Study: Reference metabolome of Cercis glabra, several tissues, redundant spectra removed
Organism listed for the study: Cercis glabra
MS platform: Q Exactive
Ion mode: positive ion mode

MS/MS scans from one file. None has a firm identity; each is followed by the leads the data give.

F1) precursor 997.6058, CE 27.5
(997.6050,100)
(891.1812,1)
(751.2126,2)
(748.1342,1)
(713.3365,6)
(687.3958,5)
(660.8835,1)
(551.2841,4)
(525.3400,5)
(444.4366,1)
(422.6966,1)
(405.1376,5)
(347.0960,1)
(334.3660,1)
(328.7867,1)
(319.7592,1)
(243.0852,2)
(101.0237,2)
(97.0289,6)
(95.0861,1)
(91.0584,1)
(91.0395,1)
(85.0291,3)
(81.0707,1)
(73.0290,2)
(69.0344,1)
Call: Small ions: 101.0237 C4H5O3+, 97.0289 C5H5O2+, 95.0861 C7H11+, 91.0395 C3H7O3+, 85.0291 C4H5O2+, 81.0707 C6H9+, 73.0290 C3H5O2+. Formula: undetermined. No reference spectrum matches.

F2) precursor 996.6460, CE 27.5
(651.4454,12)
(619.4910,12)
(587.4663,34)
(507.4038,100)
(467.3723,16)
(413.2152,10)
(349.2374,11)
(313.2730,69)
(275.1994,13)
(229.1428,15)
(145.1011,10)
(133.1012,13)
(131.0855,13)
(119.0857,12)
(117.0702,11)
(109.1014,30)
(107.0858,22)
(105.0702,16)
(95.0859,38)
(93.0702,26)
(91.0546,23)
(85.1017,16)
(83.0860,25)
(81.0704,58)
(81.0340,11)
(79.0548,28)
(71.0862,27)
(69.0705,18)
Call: Small ions: 145.1011 C11H13+, 133.1012 C10H13+, 131.0855 C10H11+, 119.0857 C9H11+, 117.0702 C9H9+, 109.1014 C8H13+, 107.0858 C8H11+, 105.0702 C8H9+, 95.0859 C7H11+, 93.0702 C7H9+, 91.0546 C7H7+, 85.1017 C6H13+, 83.0860 C6H11+, 81.0704 C6H9+, 81.0340 C5H5O+, 79.0548 C6H7+, 71.0862 C5H11+, 69.0705 C5H9+. Commonly read as 91.0546 (benzyl or tropylium), though other structures fit. Formula: undetermined. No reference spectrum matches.

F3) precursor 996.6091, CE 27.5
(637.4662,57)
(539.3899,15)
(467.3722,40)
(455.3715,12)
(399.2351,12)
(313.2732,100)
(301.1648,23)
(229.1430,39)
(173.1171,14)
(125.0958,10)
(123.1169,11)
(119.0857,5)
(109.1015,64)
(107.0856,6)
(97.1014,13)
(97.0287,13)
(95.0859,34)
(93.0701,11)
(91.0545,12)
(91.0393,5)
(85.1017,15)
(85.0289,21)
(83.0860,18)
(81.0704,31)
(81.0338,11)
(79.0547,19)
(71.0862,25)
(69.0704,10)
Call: Best ion formula, uncertain: C49H90NO19+. (p = 0.63).
Assigned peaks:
m/z 637.4662 C37H65O8+
m/z 467.3722 C28H51O5+
m/z 455.3715 C27H51O5+
m/z 313.2732 C19H37O3+
m/z 301.1648 C15H25O6+
m/z 229.1430 C12H21O4+
m/z 173.1171 C9H17O3+
m/z 125.0958 C8H13O+
m/z 123.1169 C9H15+
m/z 119.0857 C9H11+
m/z 109.1015 C8H13+
m/z 107.0856 C8H11+
m/z 97.1014 C7H13+
m/z 97.0287 C5H5O2+
m/z 95.0859 C7H11+
m/z 93.0701 C7H9+
m/z 91.0545 C7H7+
m/z 91.0393 C3H7O3+
m/z 85.1017 C6H13+
m/z 85.0289 C4H5O2+
m/z 83.0860 C6H11+
m/z 81.0704 C6H9+
m/z 81.0338 C5H5O+
m/z 79.0547 C6H7+
m/z 71.0862 C5H11+
m/z 69.0704 C5H9+

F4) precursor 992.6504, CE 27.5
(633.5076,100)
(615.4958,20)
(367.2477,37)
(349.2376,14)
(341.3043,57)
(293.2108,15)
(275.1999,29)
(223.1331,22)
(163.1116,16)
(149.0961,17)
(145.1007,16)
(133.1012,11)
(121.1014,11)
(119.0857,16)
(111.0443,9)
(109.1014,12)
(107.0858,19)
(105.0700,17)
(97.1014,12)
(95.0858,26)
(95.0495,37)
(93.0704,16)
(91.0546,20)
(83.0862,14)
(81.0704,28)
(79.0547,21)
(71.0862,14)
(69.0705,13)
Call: Small ions: 149.0961 C10H13O+, 145.1007 C11H13+, 133.1012 C10H13+, 121.1014 C9H13+, 119.0857 C9H11+, 111.0443 C6H7O2+, 109.1014 C8H13+, 107.0858 C8H11+, 105.0700 C8H9+, 97.1014 C7H13+, 95.0858 C7H11+, 95.0495 C6H7O+, 93.0704 C7H9+, 91.0546 C7H7+, 83.0862 C6H11+, 81.0704 C6H9+, 79.0547 C6H7+, 71.0862 C5H11+, 69.0705 C5H9+. Commonly read as 91.0546 (benzyl or tropylium), though other structures fit. Formula: undetermined. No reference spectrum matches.

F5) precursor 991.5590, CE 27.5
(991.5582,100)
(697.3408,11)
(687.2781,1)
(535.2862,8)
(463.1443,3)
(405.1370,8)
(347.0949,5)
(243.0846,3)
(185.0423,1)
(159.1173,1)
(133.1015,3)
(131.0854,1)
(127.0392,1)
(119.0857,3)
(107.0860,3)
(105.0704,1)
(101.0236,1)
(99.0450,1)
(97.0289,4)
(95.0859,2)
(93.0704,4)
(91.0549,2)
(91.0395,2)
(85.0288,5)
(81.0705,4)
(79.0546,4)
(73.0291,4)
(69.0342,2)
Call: Best ion formula, uncertain: C51H84NaO17+. (p = 0.56).
Assigned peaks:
m/z 991.5582 C51H84NaO17+ (precursor)
m/z 405.1370 C15H26NaO11+
m/z 347.0949 C12H20NaO10+
m/z 243.0846 C9H16NaO6+
m/z 185.0423 C6H10NaO5+
m/z 159.1173 C12H15+
m/z 133.1015 C10H13+
m/z 131.0854 C10H11+
m/z 127.0392 C6H7O3+
m/z 119.0857 C9H11+
m/z 107.0860 C8H11+
m/z 105.0704 C8H9+
m/z 101.0236 C4H5O3+
m/z 99.0450 C5H7O2+
m/z 97.0289 C5H5O2+
m/z 95.0859 C7H11+
m/z 93.0704 C7H9+
m/z 91.0549 C7H7+
m/z 91.0395 C3H7O3+
m/z 85.0288 C4H5O2+
m/z 81.0705 C6H9+
m/z 79.0546 C6H7+
m/z 73.0291 C3H5O2+
m/z 69.0342 C4H5O+

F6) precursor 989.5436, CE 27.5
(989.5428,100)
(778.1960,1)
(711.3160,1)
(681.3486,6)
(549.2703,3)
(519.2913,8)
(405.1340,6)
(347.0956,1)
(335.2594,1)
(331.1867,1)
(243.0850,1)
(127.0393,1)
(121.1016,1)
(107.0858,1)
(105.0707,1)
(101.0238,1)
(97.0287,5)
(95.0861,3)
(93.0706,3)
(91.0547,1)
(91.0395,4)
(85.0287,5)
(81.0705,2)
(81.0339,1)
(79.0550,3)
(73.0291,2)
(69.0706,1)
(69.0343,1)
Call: Best ion formula, uncertain: C51H82NaO17+. (p = 0.62).
Assigned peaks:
m/z 989.5428 C51H82NaO17+ (precursor)
m/z 549.2703 C29H41O10+
m/z 405.1340 C24H21O6+
m/z 347.0956 C12H20NaO10+
m/z 335.2594 C21H35O3+
m/z 243.0850 C9H16NaO6+
m/z 127.0393 C6H7O3+
m/z 121.1016 C9H13+
m/z 107.0858 C8H11+
m/z 105.0707 C8H9+
m/z 101.0238 C4H5O3+
m/z 97.0287 C5H5O2+
m/z 95.0861 C7H11+
m/z 93.0706 C7H9+
m/z 91.0547 C7H7+
m/z 91.0395 C3H7O3+
m/z 85.0287 C4H5O2+
m/z 81.0705 C6H9+
m/z 81.0339 C5H5O+
m/z 79.0550 C6H7+
m/z 73.0291 C3H5O2+
m/z 69.0706 C5H9+
m/z 69.0343 C4H5O+

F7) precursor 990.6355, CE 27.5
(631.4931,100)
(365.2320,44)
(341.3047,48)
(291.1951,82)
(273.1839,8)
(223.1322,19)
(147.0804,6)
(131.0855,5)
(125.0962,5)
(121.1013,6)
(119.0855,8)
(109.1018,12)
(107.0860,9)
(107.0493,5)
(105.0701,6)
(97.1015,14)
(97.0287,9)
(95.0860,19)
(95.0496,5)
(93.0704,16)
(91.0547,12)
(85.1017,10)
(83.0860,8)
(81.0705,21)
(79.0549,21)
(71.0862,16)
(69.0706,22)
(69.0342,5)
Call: Small ions: 131.0855 C10H11+, 125.0962 C8H13O+, 121.1013 C9H13+, 119.0855 C9H11+, 109.1018 C8H13+, 107.0860 C8H11+, 107.0493 C7H7O+, 105.0701 C8H9+, 97.1015 C7H13+, 97.0287 C5H5O2+, 95.0860 C7H11+, 95.0496 C6H7O+, 93.0704 C7H9+, 91.0547 C7H7+, 85.1017 C6H13+, 83.0860 C6H11+, 81.0705 C6H9+, 79.0549 C6H7+, 71.0862 C5H11+, 69.0706 C5H9+, 69.0342 C4H5O+. Formula: undetermined. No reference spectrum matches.

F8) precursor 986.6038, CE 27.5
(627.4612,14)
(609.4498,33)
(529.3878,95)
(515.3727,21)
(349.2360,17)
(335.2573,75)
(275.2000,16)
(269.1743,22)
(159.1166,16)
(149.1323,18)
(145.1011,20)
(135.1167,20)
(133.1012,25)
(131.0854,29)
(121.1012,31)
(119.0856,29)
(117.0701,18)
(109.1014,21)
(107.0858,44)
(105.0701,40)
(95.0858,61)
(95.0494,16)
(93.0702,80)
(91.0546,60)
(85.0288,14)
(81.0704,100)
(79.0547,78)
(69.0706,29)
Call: Small ions: 159.1166 C12H15+, 149.1323 C11H17+, 145.1011 C11H13+, 135.1167 C10H15+, 133.1012 C10H13+, 131.0854 C10H11+, 121.1012 C9H13+, 119.0856 C9H11+, 117.0701 C9H9+, 109.1014 C8H13+, 107.0858 C8H11+, 105.0701 C8H9+, 95.0858 C7H11+, 95.0494 C6H7O+, 93.0702 C7H9+, 91.0546 C7H7+, 85.0288 C4H5O2+, 81.0704 C6H9+, 79.0547 C6H7+, 69.0706 C5H9+. Commonly read as 91.0546 (benzyl or tropylium), though other structures fit. Formula: undetermined. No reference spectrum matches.

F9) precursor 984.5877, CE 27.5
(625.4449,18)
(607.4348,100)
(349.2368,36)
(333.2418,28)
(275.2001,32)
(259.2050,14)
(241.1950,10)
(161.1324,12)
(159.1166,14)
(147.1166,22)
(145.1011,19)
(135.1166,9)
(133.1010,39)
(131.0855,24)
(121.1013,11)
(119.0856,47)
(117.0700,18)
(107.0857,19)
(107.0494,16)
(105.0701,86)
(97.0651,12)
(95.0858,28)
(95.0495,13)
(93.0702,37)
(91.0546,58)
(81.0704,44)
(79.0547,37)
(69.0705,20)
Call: Small ions: 161.1324 C12H17+, 159.1166 C12H15+, 147.1166 C11H15+, 145.1011 C11H13+, 135.1166 C10H15+, 133.1010 C10H13+, 131.0855 C10H11+, 121.1013 C9H13+, 119.0856 C9H11+, 117.0700 C9H9+, 107.0857 C8H11+, 107.0494 C7H7O+, 105.0701 C8H9+, 97.0651 C6H9O+, 95.0858 C7H11+, 95.0495 C6H7O+, 93.0702 C7H9+, 91.0546 C7H7+, 81.0704 C6H9+, 79.0547 C6H7+, 69.0705 C5H9+. Commonly read as 91.0546 (benzyl or tropylium), though other structures fit. Formula: undetermined. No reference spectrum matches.

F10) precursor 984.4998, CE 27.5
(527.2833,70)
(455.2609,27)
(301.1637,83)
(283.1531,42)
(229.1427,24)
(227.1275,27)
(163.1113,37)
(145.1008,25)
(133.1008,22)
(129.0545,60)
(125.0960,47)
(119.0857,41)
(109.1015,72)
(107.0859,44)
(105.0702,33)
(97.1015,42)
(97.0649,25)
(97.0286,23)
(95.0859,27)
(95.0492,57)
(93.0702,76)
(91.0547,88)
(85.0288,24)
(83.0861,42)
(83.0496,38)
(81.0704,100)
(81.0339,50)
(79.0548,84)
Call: Best ion formula, uncertain: C45H78NO22+. (p = 0.76).
Assigned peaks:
m/z 455.2609 C34H33N+•
m/z 301.1637 C15H25O6+
m/z 283.1531 C15H23O5+
m/z 229.1427 C12H21O4+
m/z 227.1275 C12H19O4+
m/z 163.1113 C11H15O+
m/z 145.1008 C11H13+
m/z 133.1008 C10H13+
m/z 129.0545 C6H9O3+
m/z 125.0960 C8H13O+
m/z 119.0857 C9H11+
m/z 109.1015 C8H13+
m/z 107.0859 C8H11+
m/z 105.0702 C8H9+
m/z 97.1015 C7H13+
m/z 97.0649 C6H9O+
m/z 97.0286 C5H5O2+
m/z 95.0859 C7H11+
m/z 95.0492 C6H7O+
m/z 93.0702 C7H9+
m/z 91.0547 C7H7+
m/z 85.0288 C4H5O2+
m/z 83.0861 C6H11+
m/z 83.0496 C5H7O+
m/z 81.0704 C6H9+
m/z 81.0339 C5H5O+
m/z 79.0548 C6H7+

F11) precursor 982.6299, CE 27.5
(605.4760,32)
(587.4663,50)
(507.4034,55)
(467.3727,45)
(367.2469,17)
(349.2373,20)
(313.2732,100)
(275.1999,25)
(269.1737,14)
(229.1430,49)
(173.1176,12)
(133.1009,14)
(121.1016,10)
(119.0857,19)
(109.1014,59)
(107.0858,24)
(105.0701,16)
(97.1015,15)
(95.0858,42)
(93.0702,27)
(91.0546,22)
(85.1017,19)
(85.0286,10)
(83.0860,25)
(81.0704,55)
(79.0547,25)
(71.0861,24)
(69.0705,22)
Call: Small ions: 173.1176 C9H17O3+, 133.1009 C10H13+, 121.1016 C9H13+, 119.0857 C9H11+, 109.1014 C8H13+, 107.0858 C8H11+, 105.0701 C8H9+, 97.1015 C7H13+, 95.0858 C7H11+, 93.0702 C7H9+, 91.0546 C7H7+, 85.1017 C6H13+, 85.0286 C4H5O2+, 83.0860 C6H11+, 81.0704 C6H9+, 79.0547 C6H7+, 71.0861 C5H11+, 69.0705 C5H9+. Commonly read as 91.0546 (benzyl or tropylium), though other structures fit. Formula: undetermined. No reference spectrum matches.

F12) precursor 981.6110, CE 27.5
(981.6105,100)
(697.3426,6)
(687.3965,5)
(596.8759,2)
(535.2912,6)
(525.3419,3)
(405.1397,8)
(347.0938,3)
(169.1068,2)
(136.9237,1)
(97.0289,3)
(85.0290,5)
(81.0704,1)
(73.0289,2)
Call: Small ions: 97.0289 C5H5O2+, 85.0290 C4H5O2+, 81.0704 C6H9+, 73.0289 C3H5O2+. Formula: undetermined. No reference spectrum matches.

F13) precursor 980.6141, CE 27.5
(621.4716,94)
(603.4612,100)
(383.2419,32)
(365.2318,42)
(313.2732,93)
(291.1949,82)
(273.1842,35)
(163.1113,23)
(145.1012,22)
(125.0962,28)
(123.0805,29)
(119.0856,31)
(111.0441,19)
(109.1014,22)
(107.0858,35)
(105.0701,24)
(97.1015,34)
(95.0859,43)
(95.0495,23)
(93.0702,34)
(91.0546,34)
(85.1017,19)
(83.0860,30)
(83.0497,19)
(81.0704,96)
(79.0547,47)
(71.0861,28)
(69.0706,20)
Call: Small ions: 145.1012 C11H13+, 125.0962 C8H13O+, 123.0805 C8H11O+, 119.0856 C9H11+, 111.0441 C6H7O2+, 109.1014 C8H13+, 107.0858 C8H11+, 105.0701 C8H9+, 97.1015 C7H13+, 95.0859 C7H11+, 95.0495 C6H7O+, 93.0702 C7H9+, 91.0546 C7H7+, 85.1017 C6H13+, 83.0860 C6H11+, 83.0497 C5H7O+, 81.0704 C6H9+, 79.0547 C6H7+, 71.0861 C5H11+, 69.0706 C5H9+. Commonly read as 91.0546 (benzyl or tropylium), though other structures fit. Formula: undetermined. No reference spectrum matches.

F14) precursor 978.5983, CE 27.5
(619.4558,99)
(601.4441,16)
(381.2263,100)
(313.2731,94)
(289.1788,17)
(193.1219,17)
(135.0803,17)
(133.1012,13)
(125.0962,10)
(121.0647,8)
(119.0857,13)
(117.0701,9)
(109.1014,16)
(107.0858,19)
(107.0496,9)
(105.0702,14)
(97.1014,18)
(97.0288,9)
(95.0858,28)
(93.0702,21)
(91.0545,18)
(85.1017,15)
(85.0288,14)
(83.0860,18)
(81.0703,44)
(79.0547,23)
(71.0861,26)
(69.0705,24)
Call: Small ions: 133.1012 C10H13+, 125.0962 C8H13O+, 121.0647 C8H9O+, 119.0857 C9H11+, 117.0701 C9H9+, 109.1014 C8H13+, 107.0858 C8H11+, 107.0496 C7H7O+, 105.0702 C8H9+, 97.1014 C7H13+, 97.0288 C5H5O2+, 95.0858 C7H11+, 93.0702 C7H9+, 91.0545 C7H7+, 85.1017 C6H13+, 85.0288 C4H5O2+, 83.0860 C6H11+, 81.0703 C6H9+, 79.0547 C6H7+, 71.0861 C5H11+, 69.0705 C5H9+. Commonly read as 91.0545 (benzyl or tropylium), though other structures fit. Formula: undetermined. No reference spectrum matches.

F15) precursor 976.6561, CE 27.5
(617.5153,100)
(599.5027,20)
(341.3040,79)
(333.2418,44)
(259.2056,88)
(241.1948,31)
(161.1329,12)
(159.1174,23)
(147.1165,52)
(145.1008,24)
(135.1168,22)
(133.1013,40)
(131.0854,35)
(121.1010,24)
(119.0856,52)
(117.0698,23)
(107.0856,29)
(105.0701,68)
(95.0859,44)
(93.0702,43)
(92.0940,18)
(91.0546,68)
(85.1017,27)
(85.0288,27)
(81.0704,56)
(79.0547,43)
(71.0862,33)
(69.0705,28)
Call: Small ions: 161.1329 C12H17+, 159.1174 C12H15+, 147.1165 C11H15+, 145.1008 C11H13+, 135.1168 C10H15+, 133.1013 C10H13+, 131.0854 C10H11+, 121.1010 C9H13+, 119.0856 C9H11+, 117.0698 C9H9+, 107.0856 C8H11+, 105.0701 C8H9+, 95.0859 C7H11+, 93.0702 C7H9+, 91.0546 C7H7+, 85.1017 C6H13+, 85.0288 C4H5O2+, 81.0704 C6H9+, 79.0547 C6H7+, 71.0862 C5H11+, 69.0705 C5H9+. Commonly read as 91.0546 (benzyl or tropylium), though other structures fit. Formula: undetermined. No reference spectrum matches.

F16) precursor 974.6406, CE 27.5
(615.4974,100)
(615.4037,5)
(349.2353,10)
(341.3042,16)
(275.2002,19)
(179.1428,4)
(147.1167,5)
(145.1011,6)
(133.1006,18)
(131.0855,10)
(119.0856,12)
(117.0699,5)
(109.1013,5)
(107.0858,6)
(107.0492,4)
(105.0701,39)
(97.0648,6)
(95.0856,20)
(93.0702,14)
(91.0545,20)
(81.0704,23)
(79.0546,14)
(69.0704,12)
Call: Best ion formula, uncertain: C51H92NO16+. (p = 0.58).
Assigned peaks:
m/z 615.4974 C39H67O5+
m/z 341.3042 C21H41O3+
m/z 275.2002 C18H27O2+
m/z 179.1428 C12H19O+
m/z 147.1167 C11H15+
m/z 145.1011 C11H13+
m/z 133.1006 C10H13+
m/z 131.0855 C10H11+
m/z 119.0856 C9H11+
m/z 117.0699 C9H9+
m/z 109.1013 C8H13+
m/z 107.0858 C8H11+
m/z 107.0492 C7H7O+
m/z 105.0701 C8H9+
m/z 97.0648 C6H9O+
m/z 95.0856 C7H11+
m/z 93.0702 C7H9+
m/z 91.0545 C7H7+
m/z 81.0704 C6H9+
m/z 79.0546 C6H7+
m/z 69.0704 C5H9+

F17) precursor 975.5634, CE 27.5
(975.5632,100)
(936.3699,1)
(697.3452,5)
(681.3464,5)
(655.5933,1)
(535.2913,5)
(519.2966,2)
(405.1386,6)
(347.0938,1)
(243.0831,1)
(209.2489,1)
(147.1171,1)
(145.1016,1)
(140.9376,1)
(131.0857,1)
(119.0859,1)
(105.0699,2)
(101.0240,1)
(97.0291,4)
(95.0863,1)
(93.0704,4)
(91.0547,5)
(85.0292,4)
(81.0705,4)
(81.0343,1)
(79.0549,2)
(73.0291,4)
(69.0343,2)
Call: Small ions: 147.1171 C11H15+, 145.1016 C11H13+, 131.0857 C10H11+, 119.0859 C9H11+, 105.0699 C8H9+, 101.0240 C4H5O3+, 97.0291 C5H5O2+, 95.0863 C7H11+, 93.0704 C7H9+, 91.0547 C7H7+, 85.0292 C4H5O2+, 81.0705 C6H9+, 79.0549 C6H7+, 73.0291 C3H5O2+, 69.0343 C4H5O+. Commonly read as 91.0547 (benzyl or tropylium), though other structures fit. Formula: undetermined. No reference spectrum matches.

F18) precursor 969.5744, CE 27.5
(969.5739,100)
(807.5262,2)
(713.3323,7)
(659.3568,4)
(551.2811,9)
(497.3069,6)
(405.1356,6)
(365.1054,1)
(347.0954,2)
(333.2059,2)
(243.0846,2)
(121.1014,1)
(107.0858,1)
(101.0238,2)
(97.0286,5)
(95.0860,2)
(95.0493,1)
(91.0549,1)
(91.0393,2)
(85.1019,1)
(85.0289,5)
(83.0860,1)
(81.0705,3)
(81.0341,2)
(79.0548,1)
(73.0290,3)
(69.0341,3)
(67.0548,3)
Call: Best ion formula, uncertain: C49H86NaO17+. (p = 0.61).
Assigned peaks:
m/z 969.5739 C49H86NaO17+ (precursor)
m/z 551.2811 C27H44NaO10+
m/z 405.1356 C15H26NaO11+
m/z 365.1054 C12H22NaO11+
m/z 347.0954 C12H20NaO10+
m/z 333.2059 C20H29O4+
m/z 243.0846 C9H16NaO6+
m/z 121.1014 C9H13+
m/z 107.0858 C8H11+
m/z 101.0238 C4H5O3+
m/z 97.0286 C5H5O2+
m/z 95.0860 C7H11+
m/z 95.0493 C6H7O+
m/z 91.0549 C7H7+
m/z 91.0393 C3H7O3+
m/z 85.1019 C6H13+
m/z 85.0289 C4H5O2+
m/z 83.0860 C6H11+
m/z 81.0705 C6H9+
m/z 81.0341 C5H5O+
m/z 79.0548 C6H7+
m/z 73.0290 C3H5O2+
m/z 69.0341 C4H5O+
m/z 67.0548 C5H7+

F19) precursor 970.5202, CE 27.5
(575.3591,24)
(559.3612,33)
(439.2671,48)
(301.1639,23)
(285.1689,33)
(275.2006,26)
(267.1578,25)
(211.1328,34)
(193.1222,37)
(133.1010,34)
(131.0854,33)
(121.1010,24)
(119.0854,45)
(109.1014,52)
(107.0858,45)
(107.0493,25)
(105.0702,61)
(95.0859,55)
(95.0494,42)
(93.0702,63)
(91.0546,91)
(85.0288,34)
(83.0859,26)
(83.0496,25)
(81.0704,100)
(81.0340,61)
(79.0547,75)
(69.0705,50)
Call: Small ions: 133.1010 C10H13+, 131.0854 C10H11+, 121.1010 C9H13+, 119.0854 C9H11+, 109.1014 C8H13+, 107.0858 C8H11+, 107.0493 C7H7O+, 105.0702 C8H9+, 95.0859 C7H11+, 95.0494 C6H7O+, 93.0702 C7H9+, 91.0546 C7H7+, 85.0288 C4H5O2+, 83.0859 C6H11+, 83.0496 C5H7O+, 81.0704 C6H9+, 81.0340 C5H5O+, 79.0547 C6H7+, 69.0705 C5H9+. Commonly read as 91.0546 (benzyl or tropylium), though other structures fit. Formula: undetermined. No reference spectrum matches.
